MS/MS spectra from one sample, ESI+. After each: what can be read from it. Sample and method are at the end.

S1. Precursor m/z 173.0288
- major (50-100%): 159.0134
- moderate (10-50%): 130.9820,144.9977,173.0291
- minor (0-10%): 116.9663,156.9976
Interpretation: Mass differences fit C2H4 to 144.9977, C3H6 to 130.9820. No formula scored well. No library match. RT 22.8 min.

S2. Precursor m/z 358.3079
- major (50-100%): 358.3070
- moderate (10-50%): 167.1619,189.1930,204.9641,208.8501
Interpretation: The ion is C22H41NNaO+. Another ion of the same compound would help confirm this. RT 22.8 min.

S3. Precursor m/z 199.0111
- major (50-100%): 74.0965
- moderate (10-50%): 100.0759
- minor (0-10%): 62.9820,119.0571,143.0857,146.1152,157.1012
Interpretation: Likely inorganic or metal-containing ion. This scan alone may not settle the call. RT 22.8 min.

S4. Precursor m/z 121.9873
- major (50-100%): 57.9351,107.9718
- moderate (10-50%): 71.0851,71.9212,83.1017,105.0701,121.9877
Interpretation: Likely inorganic or metal-containing ion. This scan alone may not settle the call. RT 22.8 min.

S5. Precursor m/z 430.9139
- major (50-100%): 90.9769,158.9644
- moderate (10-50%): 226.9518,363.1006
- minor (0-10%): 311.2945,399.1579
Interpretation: Probably not a sample metabolite as such: salt cluster ion, C6H6O12Na7+. RT 22.8 min.

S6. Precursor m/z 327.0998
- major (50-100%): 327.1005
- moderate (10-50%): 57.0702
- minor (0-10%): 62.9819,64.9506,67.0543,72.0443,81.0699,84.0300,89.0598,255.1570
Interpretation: Small ions: 89.0598 C4H9O2+, 81.0699 C6H9+, 72.0443 C3H6NO+, 67.0543 C5H7+, 57.0702 C4H9+. No formula scored well. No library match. RT 22.8 min.

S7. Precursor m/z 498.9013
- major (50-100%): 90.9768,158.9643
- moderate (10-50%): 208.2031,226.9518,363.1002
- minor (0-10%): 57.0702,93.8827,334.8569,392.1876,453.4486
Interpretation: Probably not a sample metabolite as such: salt cluster ion, C7H3O10F6Na6+. RT 22.9 min.

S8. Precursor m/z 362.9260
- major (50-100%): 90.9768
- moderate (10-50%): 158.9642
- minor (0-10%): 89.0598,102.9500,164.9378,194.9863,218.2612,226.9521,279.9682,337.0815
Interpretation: Probably not a sample metabolite as such: salt cluster ion, C5H5O10Na6+. RT 22.9 min.

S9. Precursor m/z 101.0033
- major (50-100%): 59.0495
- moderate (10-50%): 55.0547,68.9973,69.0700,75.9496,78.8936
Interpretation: The ion is C2H6NaOS+. Another ion of the same compound would help confirm this. RT 22.9 min.

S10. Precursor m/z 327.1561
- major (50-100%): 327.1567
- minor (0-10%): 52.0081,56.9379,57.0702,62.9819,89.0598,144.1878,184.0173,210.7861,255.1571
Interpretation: Ion formula probably C18H24NaO4+. This scan alone may not settle the call. RT 23.0 min.

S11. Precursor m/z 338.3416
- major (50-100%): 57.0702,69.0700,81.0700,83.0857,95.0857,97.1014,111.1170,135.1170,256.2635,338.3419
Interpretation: C22H44NO+; most likely C22H43NO as [M+H]+. No structure assigned. Likely class: Fatty Acyls. RT 23.0 min.
Peak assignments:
  338.3419 = precursor
  256.2635 = C16H34NO+ (C6H10 lost)
  135.1170 = C10H15+
  111.1170 = C8H15+
  97.1014 = C7H13+
  95.0857 = C7H11+
  83.0857 = C6H11+
  81.0700 = C6H9+
  69.0700 = C5H9+
  57.0702 = C4H9+

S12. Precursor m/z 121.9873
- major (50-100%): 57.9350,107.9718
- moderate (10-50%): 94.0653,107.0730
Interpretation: Likely inorganic or metal-containing ion. RT 23.0 min.

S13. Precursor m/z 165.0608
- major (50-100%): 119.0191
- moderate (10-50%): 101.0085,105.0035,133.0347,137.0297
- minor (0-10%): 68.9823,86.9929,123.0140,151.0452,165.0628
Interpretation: Probably not a sample metabolite as such: magnesium adduct ion, MgC4H13O5+. RT 23.0 min.

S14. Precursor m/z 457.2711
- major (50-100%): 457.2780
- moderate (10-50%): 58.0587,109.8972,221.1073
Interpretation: The ion is C26H42KO4+. Another ion of the same compound would help confirm this. RT 23.1 min.

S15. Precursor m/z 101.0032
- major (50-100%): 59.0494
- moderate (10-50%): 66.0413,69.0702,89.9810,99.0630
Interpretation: The ion is C2H6NaOS+. Another ion of the same compound would help confirm this. RT 23.1 min.

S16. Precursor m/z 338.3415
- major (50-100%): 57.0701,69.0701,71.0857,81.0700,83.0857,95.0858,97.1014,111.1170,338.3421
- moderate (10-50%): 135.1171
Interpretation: C22H44NO+; most likely C22H43NO as [M+H]+. No structure assigned. RT 23.1 min.
Peak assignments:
  338.3421 = precursor
  135.1171 = C10H15+
  111.1170 = C8H15+
  97.1014 = C7H13+
  95.0858 = C7H11+
  83.0857 = C6H11+
  81.0700 = C6H9+
  71.0857 = C5H11+
  69.0701 = C5H9+
  57.0701 = C4H9+

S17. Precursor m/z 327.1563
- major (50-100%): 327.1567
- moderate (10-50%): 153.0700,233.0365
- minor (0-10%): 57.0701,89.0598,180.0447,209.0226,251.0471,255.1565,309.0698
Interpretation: Ion formula probably C18H24NaO4+. This scan alone may not settle the call. RT 23.2 min.

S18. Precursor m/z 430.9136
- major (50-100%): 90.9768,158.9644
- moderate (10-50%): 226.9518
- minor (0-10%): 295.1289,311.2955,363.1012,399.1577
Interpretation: Probably not a sample metabolite as such: salt cluster ion, C6H6O12Na7+. RT 23.2 min.

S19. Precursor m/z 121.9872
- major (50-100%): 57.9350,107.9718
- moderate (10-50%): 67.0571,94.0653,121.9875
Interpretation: Likely inorganic or metal-containing ion. RT 23.2 min.

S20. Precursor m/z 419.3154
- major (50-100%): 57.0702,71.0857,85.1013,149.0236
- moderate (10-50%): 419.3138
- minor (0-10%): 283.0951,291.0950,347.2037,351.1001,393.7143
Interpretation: Tentative formulas, best first: C26H43O4+ (score 0.76, explains 64%). The first would be C26H42O4 as [M+H]+. Assuming C26H43O4+: main product ions: 149.0236 C8H5O3+, 85.1013 C6H13+, 71.0857 C5H11+, 57.0702 C4H9+. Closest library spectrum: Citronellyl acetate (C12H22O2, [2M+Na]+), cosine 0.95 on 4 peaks; too weak to name it. RT 23.2 min.

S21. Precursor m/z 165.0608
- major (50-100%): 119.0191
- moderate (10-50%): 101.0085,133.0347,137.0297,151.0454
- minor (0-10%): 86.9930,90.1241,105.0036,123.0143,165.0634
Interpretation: Probably not a sample metabolite as such: magnesium adduct ion, MgC4H13O5+. RT 23.2 min.

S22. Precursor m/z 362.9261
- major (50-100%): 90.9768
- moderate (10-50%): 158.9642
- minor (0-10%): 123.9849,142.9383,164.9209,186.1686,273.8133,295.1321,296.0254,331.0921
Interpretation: Probably not a sample metabolite as such: salt cluster ion, C5H5O10Na6+. RT 23.3 min.

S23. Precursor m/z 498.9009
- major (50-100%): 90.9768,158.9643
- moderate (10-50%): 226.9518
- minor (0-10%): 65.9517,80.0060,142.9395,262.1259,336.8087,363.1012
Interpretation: Probably not a sample metabolite as such: salt cluster ion, C7H3O10F6Na6+. RT 23.3 min.

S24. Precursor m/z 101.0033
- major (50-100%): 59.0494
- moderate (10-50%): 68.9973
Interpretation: The ion is C2H6NaOS+. Another ion of the same compound would help confirm this. RT 23.3 min.

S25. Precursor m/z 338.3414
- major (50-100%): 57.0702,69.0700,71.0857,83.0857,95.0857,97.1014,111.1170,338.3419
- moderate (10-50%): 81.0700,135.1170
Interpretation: C22H44NO+; most likely C22H43NO as [M+H]+. No structure assigned. RT 23.3 min.
Peak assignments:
  338.3419 = precursor
  135.1170 = C10H15+
  111.1170 = C8H15+
  97.1014 = C7H13+
  95.0857 = C7H11+
  83.0857 = C6H11+
  81.0700 = C6H9+
  71.0857 = C5H11+
  69.0700 = C5H9+
  57.0702 = C4H9+

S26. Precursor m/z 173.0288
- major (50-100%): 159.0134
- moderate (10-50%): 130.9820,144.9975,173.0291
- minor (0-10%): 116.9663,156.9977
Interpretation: Mass differences fit C2H4 to 144.9975, C3H6 to 130.9820. No formula scored well. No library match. RT 23.3 min.

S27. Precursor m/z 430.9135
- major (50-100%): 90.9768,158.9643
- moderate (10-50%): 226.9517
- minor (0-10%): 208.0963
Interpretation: Probably not a sample metabolite as such: salt cluster ion, C6H6O12Na7+. RT 23.3 min.

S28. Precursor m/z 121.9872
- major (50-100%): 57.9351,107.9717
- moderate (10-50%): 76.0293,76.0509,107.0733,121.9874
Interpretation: Likely inorganic or metal-containing ion. This scan alone may not settle the call. RT 23.4 min.

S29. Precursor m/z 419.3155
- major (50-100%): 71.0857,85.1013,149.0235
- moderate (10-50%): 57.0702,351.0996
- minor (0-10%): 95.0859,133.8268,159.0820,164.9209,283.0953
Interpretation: Tentative formulas, best first: C26H43O4+ (score 0.77, explains 65%). The first would be C26H42O4 as [M+H]+. Assuming C26H43O4+: assigned ions: 149.0235 C8H5O3+, 85.1013 C6H13+, 71.0857 C5H11+, 57.0702 C4H9+. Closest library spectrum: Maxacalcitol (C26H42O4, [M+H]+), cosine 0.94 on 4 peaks; too weak to name it. RT 23.4 min.

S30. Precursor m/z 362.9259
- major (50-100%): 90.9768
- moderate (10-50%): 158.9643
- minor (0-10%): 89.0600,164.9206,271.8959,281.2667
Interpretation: Probably not a sample metabolite as such: salt cluster ion, C5H5O10Na6+. RT 23.4 min.

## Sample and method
Instrument: Q Exactive HF
Sample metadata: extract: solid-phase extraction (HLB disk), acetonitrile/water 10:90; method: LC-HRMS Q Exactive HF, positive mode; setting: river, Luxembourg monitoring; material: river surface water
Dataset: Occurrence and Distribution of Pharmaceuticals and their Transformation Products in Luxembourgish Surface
